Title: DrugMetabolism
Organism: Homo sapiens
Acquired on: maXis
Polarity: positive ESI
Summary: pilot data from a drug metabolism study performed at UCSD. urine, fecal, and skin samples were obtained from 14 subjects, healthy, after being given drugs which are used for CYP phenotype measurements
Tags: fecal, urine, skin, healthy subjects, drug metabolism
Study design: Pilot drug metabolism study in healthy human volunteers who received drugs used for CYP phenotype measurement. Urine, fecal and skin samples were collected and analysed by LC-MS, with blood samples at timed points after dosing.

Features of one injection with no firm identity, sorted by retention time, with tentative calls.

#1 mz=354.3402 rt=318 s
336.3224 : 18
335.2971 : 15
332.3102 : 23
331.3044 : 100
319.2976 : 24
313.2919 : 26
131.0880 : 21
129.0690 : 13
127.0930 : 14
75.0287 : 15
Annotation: No confident formula. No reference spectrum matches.

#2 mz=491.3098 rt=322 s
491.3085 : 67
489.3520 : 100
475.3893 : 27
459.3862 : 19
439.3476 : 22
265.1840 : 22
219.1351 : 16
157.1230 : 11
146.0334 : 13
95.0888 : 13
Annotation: Fragments with one fitting formula: 157.1230 C9H17O2+. No confident formula. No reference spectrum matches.

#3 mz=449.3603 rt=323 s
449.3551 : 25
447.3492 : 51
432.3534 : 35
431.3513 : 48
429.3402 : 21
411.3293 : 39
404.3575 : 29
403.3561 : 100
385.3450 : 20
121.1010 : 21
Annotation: Ion formula probably C28H49O4+. A better scan would help confirm this.

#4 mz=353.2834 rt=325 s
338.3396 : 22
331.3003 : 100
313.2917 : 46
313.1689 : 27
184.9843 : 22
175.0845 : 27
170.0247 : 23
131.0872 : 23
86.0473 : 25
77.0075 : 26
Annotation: No confident formula. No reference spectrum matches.

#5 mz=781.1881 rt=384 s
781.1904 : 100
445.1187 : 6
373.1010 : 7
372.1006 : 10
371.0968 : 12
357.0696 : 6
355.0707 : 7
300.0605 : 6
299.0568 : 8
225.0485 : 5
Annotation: No confident formula. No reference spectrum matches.

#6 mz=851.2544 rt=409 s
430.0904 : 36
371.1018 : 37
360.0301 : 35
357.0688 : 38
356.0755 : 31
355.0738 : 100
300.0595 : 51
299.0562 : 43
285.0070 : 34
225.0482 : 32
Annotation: Reads as siloxane background ion. A better scan would help confirm this.

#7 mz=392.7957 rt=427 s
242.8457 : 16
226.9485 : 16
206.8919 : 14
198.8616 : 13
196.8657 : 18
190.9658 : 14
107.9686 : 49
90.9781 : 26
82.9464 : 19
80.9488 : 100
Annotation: Reads as inorganic or metal-containing ion.

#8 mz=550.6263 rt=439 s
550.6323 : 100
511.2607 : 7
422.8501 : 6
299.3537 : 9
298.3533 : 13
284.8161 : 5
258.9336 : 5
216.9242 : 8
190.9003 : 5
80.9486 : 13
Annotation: Reads as inorganic or metal-containing ion.
